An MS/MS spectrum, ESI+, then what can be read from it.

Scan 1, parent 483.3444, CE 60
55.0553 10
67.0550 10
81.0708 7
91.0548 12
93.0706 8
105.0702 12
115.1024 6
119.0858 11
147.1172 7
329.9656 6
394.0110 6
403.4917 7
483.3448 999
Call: Tentative composition C29H48NaO4+. Observed at 405 s.
Peaks:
  55.0553 C4H7+
  67.0550 C5H7+
  81.0708 C6H9+
  91.0548 C7H7+
  93.0706 C7H9+
  105.0702 C8H9+
  119.0858 C9H11+
  147.1172 C11H15+
  483.3448 C29H48NaO4+ precursor

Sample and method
Organism or sample type: Rattus norvegicus
Mass spectrometer: Thermo Q Exactive Orbitrap
Dose: 0.07875 g/kg body weight
Treatment: Rhododendron molle extract
Time: 2 weeks
Material: feces
Health: CCl4-induced liver fibrosis
Run details: sample source: RM
Title: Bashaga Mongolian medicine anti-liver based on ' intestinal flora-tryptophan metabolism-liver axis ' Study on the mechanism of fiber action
